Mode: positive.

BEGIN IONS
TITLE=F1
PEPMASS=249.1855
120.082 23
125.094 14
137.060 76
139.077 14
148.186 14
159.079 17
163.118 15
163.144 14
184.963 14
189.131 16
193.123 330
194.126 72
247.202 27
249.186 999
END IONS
Best ion formula, uncertain: C16H25O2+. A better scan would help confirm this. (p = 0.83). tR 449 s.

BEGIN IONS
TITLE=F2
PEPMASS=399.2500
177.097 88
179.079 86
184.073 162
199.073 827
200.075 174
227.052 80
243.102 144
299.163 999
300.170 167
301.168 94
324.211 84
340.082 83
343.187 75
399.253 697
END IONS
Peaks explained: 299.163 C12H28O6P+, 199.073 C6H16O5P+. Likely Tri(butoxyethyl)phosphate, CCCCOCCOP(=O)(OCCOCCCC)OCCOCCCC (C18H39O7P, [M+H]+). Likely class: Organic phosphoric acids and derivatives. (p = 0.85). tR 462 s.
Ranked candidates for C18H39O7P [M+H]+: Tri(butoxyethyl)phosphate, CCCCOCCOP(=O)(OCCOCCCC)OCCOCCCC: 0.85 | tris[2-(2-methylpropoxy)ethyl] phosphate, CC(C)COCCOP(=O)(OCCOCC(C)C)OCCOCC(C)C: 0.03 | none of these: 0.12

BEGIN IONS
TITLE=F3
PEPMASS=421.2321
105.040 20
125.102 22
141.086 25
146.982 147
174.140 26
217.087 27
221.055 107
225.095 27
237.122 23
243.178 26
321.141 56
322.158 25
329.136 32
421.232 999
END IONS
Assigned ions: 221.055 C6H15NaO5P+, 146.982 C2H5NaO4P+. [M+Na]+ of C18H39O7P; best candidate, uncertain: Tri(butoxyethyl)phosphate, CCCCOCCOP(=O)(OCCOCCCC)OCCOCCCC. tR 463 s.

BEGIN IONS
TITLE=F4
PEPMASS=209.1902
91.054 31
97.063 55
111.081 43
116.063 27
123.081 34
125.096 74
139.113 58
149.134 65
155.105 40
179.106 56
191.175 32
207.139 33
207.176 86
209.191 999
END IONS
Main product ions: 139.113 C9H15O+, 125.096 C8H13O+, 111.081 C7H11O+. Ion formula C14H25O+; adduct and structure open. tR 471 s.

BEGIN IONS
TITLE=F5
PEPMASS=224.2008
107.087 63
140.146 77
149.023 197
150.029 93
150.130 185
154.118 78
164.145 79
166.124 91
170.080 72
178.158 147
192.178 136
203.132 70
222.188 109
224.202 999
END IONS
Main product ions: 178.158 C12H20N+, 164.145 C11H18N+. Ion C14H26NO+, likely [M+H]+ of C14H25NO; structure open. tR 474 s.

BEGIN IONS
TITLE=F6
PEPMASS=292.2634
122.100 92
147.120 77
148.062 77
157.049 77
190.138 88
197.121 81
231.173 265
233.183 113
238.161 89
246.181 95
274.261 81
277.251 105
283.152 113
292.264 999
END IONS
Best ion formula, uncertain: C19H34NO+. tR 485 s.

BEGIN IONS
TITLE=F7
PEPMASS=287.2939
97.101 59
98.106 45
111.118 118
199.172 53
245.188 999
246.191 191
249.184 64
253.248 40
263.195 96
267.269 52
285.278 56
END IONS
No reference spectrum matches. No confident formula. tR 501 s.

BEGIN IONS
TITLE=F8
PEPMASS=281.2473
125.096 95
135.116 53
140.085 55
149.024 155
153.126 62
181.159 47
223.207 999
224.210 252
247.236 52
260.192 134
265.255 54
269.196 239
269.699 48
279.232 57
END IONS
Peaks explained: 223.207 C15H27O+, 153.126 C10H17O+, 135.116 C10H15+, 125.096 C8H13O+. Ion C18H33O2+, likely [M+H]+ of C18H32O2; structure open. (p = 0.77). tR 501 s.

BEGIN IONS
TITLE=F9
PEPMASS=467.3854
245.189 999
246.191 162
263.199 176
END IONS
Best ion formula, uncertain: C30H52NaO2+. (p = 0.85). tR 502 s.

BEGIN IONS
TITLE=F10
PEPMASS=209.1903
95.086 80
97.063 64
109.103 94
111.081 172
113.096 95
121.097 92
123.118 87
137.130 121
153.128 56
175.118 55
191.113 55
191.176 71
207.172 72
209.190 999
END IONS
Peaks explained: 113.096 C7H13O+, 111.081 C7H11O+. Ion formula C14H25O+; adduct and structure open. tR 516 s.

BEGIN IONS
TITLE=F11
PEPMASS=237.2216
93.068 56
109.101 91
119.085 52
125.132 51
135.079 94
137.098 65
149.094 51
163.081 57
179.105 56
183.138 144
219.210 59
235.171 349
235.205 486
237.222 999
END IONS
Peaks explained: 219.210 C16H27+, 137.098 C9H13O+, 125.132 C9H17+, 119.085 C9H11+, 109.101 C8H13+. Best ion formula, uncertain: C16H29O+. tR 523 s.

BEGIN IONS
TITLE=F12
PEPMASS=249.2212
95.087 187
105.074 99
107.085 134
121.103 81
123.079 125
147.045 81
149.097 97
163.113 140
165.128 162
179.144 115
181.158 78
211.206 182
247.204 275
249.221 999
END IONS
Best ion formula, uncertain: C17H29O+. A better scan would help confirm this. tR 528 s.

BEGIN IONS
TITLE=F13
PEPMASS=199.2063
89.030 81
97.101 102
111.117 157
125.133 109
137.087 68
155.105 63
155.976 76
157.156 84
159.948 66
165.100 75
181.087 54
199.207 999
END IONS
Peaks explained: 125.133 C9H17+, 111.117 C8H15+, 97.101 C7H13+. Best ion formula, uncertain: C13H27O+. tR 534 s.

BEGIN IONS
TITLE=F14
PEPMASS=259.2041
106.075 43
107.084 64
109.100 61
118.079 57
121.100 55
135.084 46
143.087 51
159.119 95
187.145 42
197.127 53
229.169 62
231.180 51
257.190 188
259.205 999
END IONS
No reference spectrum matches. No confident formula. tR 537 s.

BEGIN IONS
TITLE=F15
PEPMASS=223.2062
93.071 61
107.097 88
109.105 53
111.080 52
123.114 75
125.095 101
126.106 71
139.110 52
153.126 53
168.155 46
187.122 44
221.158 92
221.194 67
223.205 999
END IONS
Assigned ions: 111.080 C7H11O+, 93.071 C7H9+. Best ion formula, uncertain: C15H27O+. tR 537 s.

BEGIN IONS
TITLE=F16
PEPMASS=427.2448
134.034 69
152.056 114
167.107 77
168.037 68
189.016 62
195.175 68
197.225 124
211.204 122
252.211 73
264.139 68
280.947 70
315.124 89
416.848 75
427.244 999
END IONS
Fragments: 197.225 C14H29+, 195.175 C13H23O+, 167.107 C10H15O2+. Best ion formula, uncertain: C24H36NaO5+. tR 537 s.

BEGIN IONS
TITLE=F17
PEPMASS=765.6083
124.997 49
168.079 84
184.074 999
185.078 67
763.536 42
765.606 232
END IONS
Assigned ions: 184.074 C5H15NO4P+, 168.079 C5H15NO3P+. A weak lead: PC 33:0, C41H82NO8P, [M+NH4]+. (p = 0.68). tR 540 s.

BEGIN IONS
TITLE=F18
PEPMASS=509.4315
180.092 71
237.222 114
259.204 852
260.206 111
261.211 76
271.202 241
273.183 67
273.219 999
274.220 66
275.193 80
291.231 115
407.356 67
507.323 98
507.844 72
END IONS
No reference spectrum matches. Tentative formulas, best first: C30H57N2O4+ 0.48. tR 543 s.

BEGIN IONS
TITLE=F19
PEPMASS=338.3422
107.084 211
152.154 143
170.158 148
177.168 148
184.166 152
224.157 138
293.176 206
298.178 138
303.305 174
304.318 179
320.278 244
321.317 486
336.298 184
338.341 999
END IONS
Peaks explained: 321.317 C22H41O+, 303.305 C22H39+. Best ion formula, uncertain: C22H44NO+. tR 544 s.

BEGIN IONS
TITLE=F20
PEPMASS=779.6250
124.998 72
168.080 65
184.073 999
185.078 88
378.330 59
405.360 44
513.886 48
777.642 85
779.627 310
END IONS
Best ion formula, uncertain: C42H88N2O8P+. A better scan would help confirm this. (p = 0.68). tR 544 s.

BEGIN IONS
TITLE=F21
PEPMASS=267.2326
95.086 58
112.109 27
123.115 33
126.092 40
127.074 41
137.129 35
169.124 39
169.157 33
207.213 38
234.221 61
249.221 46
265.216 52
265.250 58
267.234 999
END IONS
Fragment formulas: 249.221 C17H29O+, 169.124 C10H17O2+, 95.086 C7H11+. Best ion formula, uncertain: C17H31O2+. tR 550 s.

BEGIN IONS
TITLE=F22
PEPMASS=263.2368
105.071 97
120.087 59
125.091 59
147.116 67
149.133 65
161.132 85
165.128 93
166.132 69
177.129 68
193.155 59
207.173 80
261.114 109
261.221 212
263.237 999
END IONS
Main product ions: 165.128 C11H17O+, 105.071 C8H9+. Ion formula C18H31O+; adduct and structure open. tR 551 s.

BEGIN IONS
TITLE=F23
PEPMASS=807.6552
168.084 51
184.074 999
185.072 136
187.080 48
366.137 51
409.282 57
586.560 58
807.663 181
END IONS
Best ion formula, uncertain: C44H92N2O8P+. (p = 0.66). tR 552 s.

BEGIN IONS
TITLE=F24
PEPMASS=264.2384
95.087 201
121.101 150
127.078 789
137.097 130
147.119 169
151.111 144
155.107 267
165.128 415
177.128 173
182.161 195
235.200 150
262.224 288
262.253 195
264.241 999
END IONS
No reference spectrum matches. No confident formula. tR 554 s.

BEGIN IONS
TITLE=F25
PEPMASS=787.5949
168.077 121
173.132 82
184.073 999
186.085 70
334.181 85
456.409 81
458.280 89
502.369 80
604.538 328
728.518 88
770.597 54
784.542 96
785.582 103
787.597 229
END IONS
Main product ions: 728.518 C40H75NO8P+, 184.073 C5H15NO4P+, 168.077 C5H15NO3P+. Best ion formula, uncertain: C43H84N2O8P+. tR 556 s.

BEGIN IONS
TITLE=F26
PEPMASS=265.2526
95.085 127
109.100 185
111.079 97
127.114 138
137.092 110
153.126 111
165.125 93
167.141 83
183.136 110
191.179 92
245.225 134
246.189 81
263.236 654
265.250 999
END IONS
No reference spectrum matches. Tentative formulas, best first: C18H33O+ 0.43. tR 566 s.

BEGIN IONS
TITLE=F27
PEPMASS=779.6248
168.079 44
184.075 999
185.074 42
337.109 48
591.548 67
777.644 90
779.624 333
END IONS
Fragments: 591.548 C35H76O4P+, 168.079 C5H15NO3P+. Ion C42H88N2O8P+, likely [M+H]+ of C42H87N2O8P; structure open. Likely class: Glycerophospholipids. (p = 0.72). tR 569 s.

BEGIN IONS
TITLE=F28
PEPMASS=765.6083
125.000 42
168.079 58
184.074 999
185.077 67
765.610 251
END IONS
Main product ions: 184.074 C5H15NO4P+, 168.079 C5H15NO3P+, 125.000 C2H6O4P+. A weak lead: PC 33:0, C41H82NO8P, [M+NH4]+. (p = 0.69). tR 572 s.

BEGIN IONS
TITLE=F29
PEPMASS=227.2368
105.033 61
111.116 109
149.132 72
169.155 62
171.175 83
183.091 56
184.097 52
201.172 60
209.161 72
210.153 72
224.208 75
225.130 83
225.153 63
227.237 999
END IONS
Ion formula C15H31O+; adduct and structure open. A better scan would help confirm this. tR 579 s.

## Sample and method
Species: Tunicata
Mass spectrometer: Bruker Maxis qTOF
Preparation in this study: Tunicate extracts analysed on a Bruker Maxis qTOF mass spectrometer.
Sample metadata: material: tunicate extract; setting: South Africa marine collection; method: Bruker Maxis qTOF
Study: South African Tunicate Collection
